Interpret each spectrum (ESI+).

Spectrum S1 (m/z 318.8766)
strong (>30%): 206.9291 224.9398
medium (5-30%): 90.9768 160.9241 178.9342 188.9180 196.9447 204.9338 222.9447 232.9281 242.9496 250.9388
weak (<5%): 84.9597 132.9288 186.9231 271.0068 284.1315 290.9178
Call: Reads as inorganic or metal-containing ion. Estimated probability 0.80. Elutes at 14 s.

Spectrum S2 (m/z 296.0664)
strong (>30%): 104.1071 [C5H14NO+ choline]
medium (5-30%): 86.0966 [C5H12N+] 98.9190 112.8958 120.0034 160.0348 169.9859 176.0297 180.9040 236.9927 [C5H11KO6P+ from *CCOP(=O)([O-])OCC(O)CO] 296.0666 [C8H20KNO6P+ (precursor)]
weak (<5%): 80.9482 96.9219
Call: Likely Glycero-3-phosphocholine, C[N+](C)(C)CCOP(=O)([O-])OCC(O)CO (C8H20NO6P, [M+K]+). Estimated probability 0.79. Elutes at 17 s.
Candidates for C8H20NO6P [M+K]+, with the chance of each: Glycero-3-phosphocholine, C[N+](C)(C)CCOP(=O)([O-])OCC(O)CO, p=0.79; other, p=0.21

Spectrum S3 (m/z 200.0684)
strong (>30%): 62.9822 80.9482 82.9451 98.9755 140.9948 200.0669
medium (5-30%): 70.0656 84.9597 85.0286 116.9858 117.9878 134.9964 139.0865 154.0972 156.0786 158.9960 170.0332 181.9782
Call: Ion formula C7H15KNO3+; adduct and structure open. This ion alone may not settle the call. Elutes at 18 s.

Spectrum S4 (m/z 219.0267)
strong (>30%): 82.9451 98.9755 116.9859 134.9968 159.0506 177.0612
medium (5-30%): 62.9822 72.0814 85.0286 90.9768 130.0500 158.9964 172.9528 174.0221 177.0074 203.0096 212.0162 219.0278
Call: Fragments with one fitting formula: 130.0500 C5H8NO3+, 85.0286 C4H5O2+. Elutes at 19 s.

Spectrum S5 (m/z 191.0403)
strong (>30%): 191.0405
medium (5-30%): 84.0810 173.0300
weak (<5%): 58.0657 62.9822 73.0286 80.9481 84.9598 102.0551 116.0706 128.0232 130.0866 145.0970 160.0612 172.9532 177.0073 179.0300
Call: Losses from the precursor: H2O to 173.0300. Elutes at 20 s.

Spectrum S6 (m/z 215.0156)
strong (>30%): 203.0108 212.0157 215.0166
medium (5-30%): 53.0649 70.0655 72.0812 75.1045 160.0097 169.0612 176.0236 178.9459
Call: Unassigned. Elutes at 26 s.

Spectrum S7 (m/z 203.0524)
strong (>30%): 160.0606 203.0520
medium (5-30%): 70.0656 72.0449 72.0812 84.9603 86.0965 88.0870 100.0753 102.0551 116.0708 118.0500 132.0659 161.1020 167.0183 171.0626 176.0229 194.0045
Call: Not annotated. Elutes at 30 s.

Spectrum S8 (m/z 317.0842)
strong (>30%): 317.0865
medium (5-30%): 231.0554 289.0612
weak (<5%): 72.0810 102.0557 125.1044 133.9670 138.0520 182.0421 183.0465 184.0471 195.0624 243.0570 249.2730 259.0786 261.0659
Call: Fragments with one fitting formula: 102.0557 C4H8NO2+, 72.0810 C4H10N+. Elutes at 30 s.

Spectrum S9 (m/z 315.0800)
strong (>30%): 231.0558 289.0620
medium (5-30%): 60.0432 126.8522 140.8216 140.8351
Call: Ion formula C10H16N2NaO8+; adduct and structure open. This ion alone may not settle the call. Elutes at 48 s.

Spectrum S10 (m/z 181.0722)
strong (>30%): 181.0723 [C7H9N4O2+ (precursor)]
medium (5-30%): 124.0508 [C5H6N3O+ (C2H3NO lost)] 142.0614 [C5H8N3O2+ (C2HN lost)]
weak (<5%): 57.0872 69.0637 131.8897 140.0686
Call: [M+H]+ of C7H8N4O2; a weak lead is Theophylline, Cn1c(=O)c2[nH]cnc2n(C)c1=O or something close to it. Estimated probability 0.66. Elutes at 52 s.
Candidates for C7H8N4O2 [M+H]+, with the chance of each: Theophylline, Cn1c(=O)c2[nH]cnc2n(C)c1=O, p=0.48; Paraxanthine, Cn1c(O)nc2ncn(C)c2c1=O, p=0.16; Cn1c2ncnc-2c(O)n(C)c1=O, p=0.08; other, p=0.28

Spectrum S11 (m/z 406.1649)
strong (>30%): 210.0877 [C9H12N3O3+ (C10H13ClN2 lost)] 406.1646 [C19H25ClN5O3+ (precursor)]
medium (5-30%): 182.0563 [C7H8N3O3+]
weak (<5%): 192.0765
Call: Tentative composition C19H25ClN5O3+. Estimated probability 0.57. Elutes at 161 s.

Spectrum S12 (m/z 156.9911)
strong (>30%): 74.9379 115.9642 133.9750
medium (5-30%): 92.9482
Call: Reads as inorganic or metal-containing ion. Estimated probability 0.80. Elutes at 206 s.

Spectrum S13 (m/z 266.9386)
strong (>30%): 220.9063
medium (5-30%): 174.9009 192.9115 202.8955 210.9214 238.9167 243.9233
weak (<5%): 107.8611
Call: Reads as inorganic or metal-containing ion. Estimated probability 0.80. Elutes at 215 s.

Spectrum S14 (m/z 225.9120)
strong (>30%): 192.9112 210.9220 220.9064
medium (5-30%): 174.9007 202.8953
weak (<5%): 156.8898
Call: Reads as inorganic or metal-containing ion. Estimated probability 0.80. Elutes at 216 s.

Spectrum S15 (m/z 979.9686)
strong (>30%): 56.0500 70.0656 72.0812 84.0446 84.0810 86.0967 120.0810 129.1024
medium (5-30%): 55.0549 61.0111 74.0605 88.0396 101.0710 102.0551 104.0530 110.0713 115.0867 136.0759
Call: Fragments with one fitting formula: 136.0759 C8H10NO+, 129.1024 C6H13N2O+, 120.0810 C8H10N+, 115.0867 C5H11N2O+, 110.0713 C5H8N3+, 102.0551 C4H8NO2+, 101.0710 C4H9N2O+, 88.0396 C3H6NO2+, 86.0967 C5H12N+, 84.0810 C5H10N+, 84.0446 C4H6NO+, 74.0605 C3H8NO+, 72.0812 C4H10N+, 70.0656 C4H8N+, 56.0500 C3H6N+, 55.0549 C4H7+. Elutes at 224 s.

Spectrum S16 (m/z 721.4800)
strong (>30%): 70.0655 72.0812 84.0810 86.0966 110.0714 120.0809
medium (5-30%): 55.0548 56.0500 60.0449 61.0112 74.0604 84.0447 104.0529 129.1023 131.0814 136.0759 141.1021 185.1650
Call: Fragments with one fitting formula: 141.1021 C7H13N2O+, 136.0759 C8H10NO+, 131.0814 C5H11N2O2+, 129.1023 C6H13N2O+, 120.0809 C8H10N+, 110.0714 C5H8N3+, 86.0966 C5H12N+, 84.0810 C5H10N+, 84.0447 C4H6NO+, 74.0604 C3H8NO+, 72.0812 C4H10N+, 70.0655 C4H8N+, 60.0449 C2H6NO+, 56.0500 C3H6N+, 55.0548 C4H7+. Elutes at 230 s.

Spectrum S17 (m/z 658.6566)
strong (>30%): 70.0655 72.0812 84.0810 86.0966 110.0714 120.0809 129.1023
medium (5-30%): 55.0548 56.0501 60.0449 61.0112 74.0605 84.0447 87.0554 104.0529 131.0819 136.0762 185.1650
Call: Fragments with one fitting formula: 136.0762 C8H10NO+, 131.0819 C5H11N2O2+, 129.1023 C6H13N2O+, 120.0809 C8H10N+, 110.0714 C5H8N3+, 87.0554 C3H7N2O+, 86.0966 C5H12N+, 84.0810 C5H10N+, 84.0447 C4H6NO+, 74.0605 C3H8NO+, 72.0812 C4H10N+, 70.0655 C4H8N+, 60.0449 C2H6NO+, 56.0501 C3H6N+, 55.0548 C4H7+. Elutes at 231 s.

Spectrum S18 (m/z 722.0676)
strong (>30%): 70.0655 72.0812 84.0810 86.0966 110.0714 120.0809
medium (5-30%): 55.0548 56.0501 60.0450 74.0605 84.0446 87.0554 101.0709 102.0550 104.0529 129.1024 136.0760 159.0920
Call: Fragments with one fitting formula: 159.0920 C10H11N2+, 136.0760 C8H10NO+, 129.1024 C6H13N2O+, 120.0809 C8H10N+, 110.0714 C5H8N3+, 102.0550 C4H8NO2+, 101.0709 C4H9N2O+, 87.0554 C3H7N2O+, 86.0966 C5H12N+, 84.0810 C5H10N+, 84.0446 C4H6NO+, 74.0605 C3H8NO+, 72.0812 C4H10N+, 70.0655 C4H8N+, 60.0450 C2H6NO+, 56.0501 C3H6N+, 55.0548 C4H7+. Elutes at 232 s.

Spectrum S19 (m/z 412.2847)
strong (>30%): 76.0397 [C2H6NO2+] 158.0812 [C7H12NO3+] 209.1327 [C16H17+] 319.2432 [C24H31+ (C2H7NO3 lost)] 337.2534 [C24H33O+ (C2H5NO2 lost)] 412.2852 [C26H38NO3+ (precursor)]
medium (5-30%): 107.0858 [C8H11+] 119.0855 [C9H11+] 121.1013 [C9H13+] 147.1168 [C11H15+] 159.1170 [C12H15+] 199.1489 [C15H19+] 211.1479 [C16H19+] 213.1642 [C16H21+ (C10H17NO3 lost)] 223.1481 [C17H19+ (C9H19NO3 lost)] 225.1643 [C17H21+ (C9H17NO3 lost)] 227.1435 [C16H19O+ (C10H19NO2 lost)] 227.1786
Call: Ion C26H38NO3+, likely [M+H-2H2O]+ of C26H41NO5; structure open. Estimated probability 0.90. Elutes at 233 s.

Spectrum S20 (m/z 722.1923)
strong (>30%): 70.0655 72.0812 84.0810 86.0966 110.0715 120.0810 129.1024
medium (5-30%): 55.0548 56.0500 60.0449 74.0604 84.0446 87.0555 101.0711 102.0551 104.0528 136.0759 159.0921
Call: Fragments with one fitting formula: 159.0921 C10H11N2+, 136.0759 C8H10NO+, 129.1024 C6H13N2O+, 120.0810 C8H10N+, 110.0715 C5H8N3+, 102.0551 C4H8NO2+, 101.0711 C4H9N2O+, 87.0555 C3H7N2O+, 86.0966 C5H12N+, 84.0810 C5H10N+, 84.0446 C4H6NO+, 74.0604 C3H8NO+, 72.0812 C4H10N+, 70.0655 C4H8N+, 60.0449 C2H6NO+, 56.0500 C3H6N+, 55.0548 C4H7+. Tentative formulas, best first: C26H37N5O17P+ (97% of fragment height). Elutes at 234 s.

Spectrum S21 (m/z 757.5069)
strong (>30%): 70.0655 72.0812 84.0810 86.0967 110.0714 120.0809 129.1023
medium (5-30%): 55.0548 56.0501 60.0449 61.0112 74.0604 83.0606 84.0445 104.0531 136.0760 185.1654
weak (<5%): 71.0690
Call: Fragments with one fitting formula: 136.0760 C8H10NO+, 129.1023 C6H13N2O+, 120.0809 C8H10N+, 110.0714 C5H8N3+, 86.0967 C5H12N+, 84.0810 C5H10N+, 84.0445 C4H6NO+, 83.0606 C4H7N2+, 74.0604 C3H8NO+, 72.0812 C4H10N+, 70.0655 C4H8N+, 60.0449 C2H6NO+, 56.0501 C3H6N+, 55.0548 C4H7+. Elutes at 234 s.

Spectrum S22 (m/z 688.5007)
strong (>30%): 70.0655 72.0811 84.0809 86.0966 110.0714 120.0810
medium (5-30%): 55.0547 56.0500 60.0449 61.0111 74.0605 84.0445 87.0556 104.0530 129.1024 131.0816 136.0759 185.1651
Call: Fragments with one fitting formula: 136.0759 C8H10NO+, 131.0816 C5H11N2O2+, 129.1024 C6H13N2O+, 120.0810 C8H10N+, 110.0714 C5H8N3+, 87.0556 C3H7N2O+, 86.0966 C5H12N+, 84.0809 C5H10N+, 84.0445 C4H6NO+, 74.0605 C3H8NO+, 72.0811 C4H10N+, 70.0655 C4H8N+, 60.0449 C2H6NO+, 56.0500 C3H6N+, 55.0547 C4H7+. Elutes at 237 s.

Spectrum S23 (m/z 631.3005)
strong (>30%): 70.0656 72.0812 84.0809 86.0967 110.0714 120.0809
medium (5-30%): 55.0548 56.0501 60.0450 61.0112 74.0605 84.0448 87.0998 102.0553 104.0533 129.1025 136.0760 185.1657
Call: Fragments with one fitting formula: 136.0760 C8H10NO+, 129.1025 C6H13N2O+, 120.0809 C8H10N+, 110.0714 C5H8N3+, 102.0553 C4H8NO2+, 86.0967 C5H12N+, 84.0809 C5H10N+, 84.0448 C4H6NO+, 74.0605 C3H8NO+, 72.0812 C4H10N+, 70.0656 C4H8N+, 60.0450 C2H6NO+, 56.0501 C3H6N+, 55.0548 C4H7+. Elutes at 238 s.

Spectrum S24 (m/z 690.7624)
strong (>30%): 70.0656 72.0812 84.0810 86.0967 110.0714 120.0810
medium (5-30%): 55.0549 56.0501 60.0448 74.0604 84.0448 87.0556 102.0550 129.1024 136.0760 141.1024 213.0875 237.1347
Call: Fragments with one fitting formula: 141.1024 C7H13N2O+, 136.0760 C8H10NO+, 129.1024 C6H13N2O+, 120.0810 C8H10N+, 110.0714 C5H8N3+, 102.0550 C4H8NO2+, 87.0556 C3H7N2O+, 86.0967 C5H12N+, 84.0810 C5H10N+, 84.0448 C4H6NO+, 74.0604 C3H8NO+, 72.0812 C4H10N+, 70.0656 C4H8N+, 60.0448 C2H6NO+, 56.0501 C3H6N+, 55.0549 C4H7+. Tentative formulas, best first: C46H96N3+ (59% of fragment height). Elutes at 239 s.

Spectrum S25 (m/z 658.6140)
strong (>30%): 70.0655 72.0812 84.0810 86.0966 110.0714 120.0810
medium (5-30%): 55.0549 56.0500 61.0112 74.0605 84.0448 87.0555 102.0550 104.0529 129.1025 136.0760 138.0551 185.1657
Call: Fragments with one fitting formula: 138.0551 C7H8NO2+, 136.0760 C8H10NO+, 129.1025 C6H13N2O+, 120.0810 C8H10N+, 110.0714 C5H8N3+, 102.0550 C4H8NO2+, 87.0555 C3H7N2O+, 86.0966 C5H12N+, 84.0810 C5H10N+, 84.0448 C4H6NO+, 74.0605 C3H8NO+, 72.0812 C4H10N+, 70.0655 C4H8N+, 56.0500 C3H6N+, 55.0549 C4H7+. Elutes at 240 s.

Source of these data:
Organism or sample type: Homo sapiens
Mass spectrometer: Q Exactive
Time: 14 days after diet start
Treatment: Rox diet
Material: blood plasma
Clinical group: rheumatoid arthritis
Data set: Pilot Data - Human Rheumatoid arthritis
Tags: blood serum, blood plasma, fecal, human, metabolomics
